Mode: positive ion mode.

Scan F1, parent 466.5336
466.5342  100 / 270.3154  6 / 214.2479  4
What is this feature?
Tentatively hexadecyl-dimethyl-tetradecylazanium, CCCCCCCCCCCCCCCC[N+](C)(C)CCCCCCCCCCCCCC or a related isomer (C32H68N, [M]+). Class: Organonitrogen compounds. A better scan would help confirm this. (p = 0.56). Retention time: 673 s.
Fragment ions: m/z 270.3154 C18H40N+ (loss of C14H28) | m/z 466.5342 C32H68N+ precursor
Ranked candidates for C32H68N [M]+: hexadecyl-dimethyl-tetradecylazanium, CCCCCCCCCCCCCCCC[N+](C)(C)CCCCCCCCCCCCCC (56%) | none of these (44%)

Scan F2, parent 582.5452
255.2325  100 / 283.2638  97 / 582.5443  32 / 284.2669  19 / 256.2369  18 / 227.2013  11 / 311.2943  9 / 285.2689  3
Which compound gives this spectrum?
Best ion formula, uncertain: C36H72NO4+. Class: Fatty Acyls. (p = 0.82). Retention time: 674 s.
Fragment ions: m/z 227.2013 C14H27O2+ | m/z 255.2325 C16H31O2+ | m/z 283.2638 C18H35O2+ | m/z 311.2943 C20H39O2+ | m/z 582.5443 C36H72NO4+ precursor

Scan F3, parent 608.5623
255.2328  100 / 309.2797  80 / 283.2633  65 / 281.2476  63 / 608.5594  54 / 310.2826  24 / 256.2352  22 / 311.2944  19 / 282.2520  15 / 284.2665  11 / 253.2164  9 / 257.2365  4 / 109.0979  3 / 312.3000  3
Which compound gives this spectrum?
Best ion formula, uncertain: C38H74NO4+. (p = 0.76). Retention time: 680 s.
Fragment ions: m/z 253.2164 C16H29O2+ | m/z 255.2328 C16H31O2+ | m/z 281.2476 C18H33O2+ | m/z 283.2633 C18H35O2+ | m/z 309.2797 C20H37O2+ | m/z 311.2944 C20H39O2+ | m/z 608.5594 C38H74NO4+ precursor
Ranked candidates for C38H74NO4 [M]+: CCCCCCCCC=CCCCCCCCC(=O)OCC[N+](C)(C)CCOC(=O)CCCCCCCCCCCCC (in silico) (20%) | none of these (80%)

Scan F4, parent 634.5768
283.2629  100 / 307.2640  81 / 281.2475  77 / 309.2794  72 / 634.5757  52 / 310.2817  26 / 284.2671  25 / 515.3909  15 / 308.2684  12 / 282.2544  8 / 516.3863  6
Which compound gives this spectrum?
Best ion formula, uncertain: C40H76NO4+. (p = 0.80). Retention time: 688 s.
Fragment ions: m/z 281.2475 C18H33O2+ | m/z 283.2629 C18H35O2+ | m/z 307.2640 C20H35O2+ | m/z 309.2794 C20H37O2+ | m/z 634.5757 C40H76NO4+ precursor

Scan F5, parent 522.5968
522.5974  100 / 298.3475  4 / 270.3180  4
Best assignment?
The ion is C36H76N+. Class: Organonitrogen compounds. (p = 1.00). Retention time: 757 s.
Fragment ions: m/z 270.3180 C18H40N+ | m/z 298.3475 C20H44N+ | m/z 522.5974 C36H76N+ precursor

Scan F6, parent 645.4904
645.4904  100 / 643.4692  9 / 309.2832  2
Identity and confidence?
Best ion formula, uncertain: C34H70NaO9+. This ion alone may not settle the call. Retention time: 674 s.

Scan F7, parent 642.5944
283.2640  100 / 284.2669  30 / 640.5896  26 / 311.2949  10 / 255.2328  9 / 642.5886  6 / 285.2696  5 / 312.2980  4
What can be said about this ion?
Best ion formula, uncertain: C39H78NO5+. Retention time: 705 s.

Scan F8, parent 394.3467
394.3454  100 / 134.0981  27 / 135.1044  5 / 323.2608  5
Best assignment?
Tentatively DODPA, CC(C)(C)CC(C)(C)c1ccc(Nc2ccc(C(C)(C)CC(C)(C)C)cc2)cc1 (C28H43N, [M+H]+). Class: Benzene and substituted derivatives. (p = 0.57). Retention time: 712 s.
Fragment ions: m/z 134.0981 C9H12N+ | m/z 394.3454 C28H44N+ precursor
Ranked candidates for C28H43N [M+H]+: DODPA, CC(C)(C)CC(C)(C)c1ccc(Nc2ccc(C(C)(C)CC(C)(C)C)cc2)cc1 (57%) | CCCCCC(C)(C)c1ccc(Nc2ccc(C(C)(C)CCCCC)cc2)cc1 (5%) | CCC(C)(C)C(C)(C)c1ccc(Nc2ccc(C(C)(C)C(C)(C)CC)cc2)cc1 (5%) | none of these (33%)

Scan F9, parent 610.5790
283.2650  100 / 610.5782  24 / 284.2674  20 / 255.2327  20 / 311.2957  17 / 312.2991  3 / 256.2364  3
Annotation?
Best ion formula, uncertain: C38H76NO4+. (p = 0.82). Retention time: 701 s.
Fragment ions: m/z 255.2327 C16H31O2+ | m/z 283.2650 C18H35O2+ | m/z 311.2957 C20H39O2+ | m/z 610.5782 C38H76NO4+ precursor
Ranked candidates for C38H76NO4 [M]+: bis(2-hexadecanoyloxyethyl)-dimethylazanium, CCCCCCCCCCCCCCCC(=O)OCC[N+](C)(C)CCOC(=O)CCCCCCCCCCCCCCC (36%) | none of these (64%)

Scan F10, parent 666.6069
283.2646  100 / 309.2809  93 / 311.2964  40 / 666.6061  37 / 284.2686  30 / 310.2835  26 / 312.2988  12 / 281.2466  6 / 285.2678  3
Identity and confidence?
Ion C41H80NO5+, likely [M]+ of C41H80NO5; structure open. (p = 0.88). Retention time: 700 s.
Fragment ions: m/z 281.2466 C18H33O2+ | m/z 283.2646 C18H35O2+ | m/z 309.2809 C20H37O2+ | m/z 311.2964 C20H39O2+ | m/z 666.6061 C41H80NO5+ precursor
Ranked candidates for C41H80NO5 [M]+: CCCCCCCCC=CCCCCCCCC(=O)OCC[N+](C)(CCO)CCOC(=O)CCCCCCCCCCCCCCC (in silico) (20%) | none of these (80%)

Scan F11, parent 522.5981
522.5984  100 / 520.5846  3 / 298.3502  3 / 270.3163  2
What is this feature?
The ion is C36H76N+. Class: Organonitrogen compounds. (p = 0.96). Retention time: 741 s.
Fragment ions: m/z 270.3163 C18H40N+ | m/z 298.3502 C20H44N+ | m/z 522.5984 C36H76N+ precursor

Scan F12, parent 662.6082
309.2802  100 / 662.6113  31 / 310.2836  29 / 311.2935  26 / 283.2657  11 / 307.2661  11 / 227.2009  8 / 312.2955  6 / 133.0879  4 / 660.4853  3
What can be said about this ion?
Tentatively dimethyl-bis[2-[(Z)-octadec-9-enoyl]oxyethyl]azanium, CCCCCCCCC=CCCCCCCCC(=O)OCC[N+](C)(C)CCOC(=O)CCCCCCCC=CCCCCCCCC or a related isomer (C42H80NO4, [M]+). (p = 0.69). Retention time: 722 s.
Fragment ions: m/z 227.2009 C14H27O2+ | m/z 283.2657 C18H35O2+ | m/z 307.2661 C20H35O2+ | m/z 309.2802 C20H37O2+ | m/z 311.2935 C20H39O2+ | m/z 662.6113 C42H80NO4+ precursor
Ranked candidates for C42H80NO4 [M]+: dimethyl-bis[2-[(Z)-octadec-9-enoyl]oxyethyl]azanium, CCCCCCCCC=CCCCCCCCC(=O)OCC[N+](C)(C)CCOC(=O)CCCCCCCC=CCCCCCCCC (69%) | none of these (31%)

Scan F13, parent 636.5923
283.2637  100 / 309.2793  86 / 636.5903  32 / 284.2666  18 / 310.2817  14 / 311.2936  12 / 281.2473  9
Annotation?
Ion C40H78NO4+, likely [M]+ of C40H78NO4; structure open. Class: Fatty Acyls. (p = 0.87). Retention time: 708 s.
Fragment ions: m/z 281.2473 C18H33O2+ | m/z 283.2637 C18H35O2+ | m/z 309.2793 C20H37O2+ | m/z 311.2936 C20H39O2+ | m/z 636.5903 C40H78NO4+ precursor
Ranked candidates for C40H78NO4 [M]+: CCCCCCCCC=CCCCCCCCC(=O)OCC[N+](C)(C)CCOC(=O)CCCCCCCCCCCCCCC (in silico) (21%) | none of these (79%)

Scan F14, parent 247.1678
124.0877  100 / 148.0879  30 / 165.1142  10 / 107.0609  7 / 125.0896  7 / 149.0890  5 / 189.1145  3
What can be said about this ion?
Best ion formula, uncertain: C12H19N6+. (p = 0.74). Retention time: 851 s.
Fragment ions: m/z 107.0609 C6H7N2+ (loss of C6H12N4) | m/z 124.0877 C6H10N3+ (loss of C6H9N3) | m/z 148.0879 C8H10N3+ (loss of C4H9N3) | m/z 165.1142 C8H13N4+ (loss of C4H6N2)

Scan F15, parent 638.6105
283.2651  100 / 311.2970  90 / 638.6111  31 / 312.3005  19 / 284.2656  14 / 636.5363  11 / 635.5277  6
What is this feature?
Best ion formula, uncertain: C40H80NO4+. (p = 0.85). Retention time: 834 s.
Fragment ions: m/z 283.2651 C18H35O2+ | m/z 311.2970 C20H39O2+ | m/z 638.6111 C40H80NO4+ precursor

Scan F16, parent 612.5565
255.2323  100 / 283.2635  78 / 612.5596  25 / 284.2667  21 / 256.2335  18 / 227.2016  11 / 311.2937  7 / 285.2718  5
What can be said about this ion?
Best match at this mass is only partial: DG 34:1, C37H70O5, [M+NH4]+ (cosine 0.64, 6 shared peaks). Retention time: 670 s.

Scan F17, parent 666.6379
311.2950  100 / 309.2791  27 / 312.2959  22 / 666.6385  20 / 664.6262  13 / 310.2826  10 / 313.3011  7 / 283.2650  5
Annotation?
Best ion formula, uncertain: C42H84NO4+. (p = 0.64). Retention time: 942 s.
Fragment ions: m/z 283.2650 C18H35O2+ | m/z 309.2791 C20H37O2+ | m/z 311.2950 C20H39O2+ | m/z 666.6385 C42H84NO4+ precursor
Ranked candidates for C42H84NO4 [M]+: dimethylbis[2-(octadecanoyloxy)ethyl]azanium, CCCCCCCCCCCCCCCCCC(=O)OCC[N+](C)(C)CCOC(=O)CCCCCCCCCCCCCCCCC (30%) | none of these (70%)

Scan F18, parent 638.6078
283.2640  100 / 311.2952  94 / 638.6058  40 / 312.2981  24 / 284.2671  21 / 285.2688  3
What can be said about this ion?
Best ion formula, uncertain: C40H80NO4+. (p = 0.85). Retention time: 757 s.
Fragment ions: m/z 283.2640 C18H35O2+ | m/z 311.2952 C20H39O2+ | m/z 638.6058 C40H80NO4+ precursor

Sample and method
Organism listed for the study: Homo sapiens
Mass spectrometer: maXis
Preparation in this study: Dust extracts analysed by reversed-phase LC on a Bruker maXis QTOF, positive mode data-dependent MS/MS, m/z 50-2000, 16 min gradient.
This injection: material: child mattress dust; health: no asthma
Project: Mattress Dust
MassIVE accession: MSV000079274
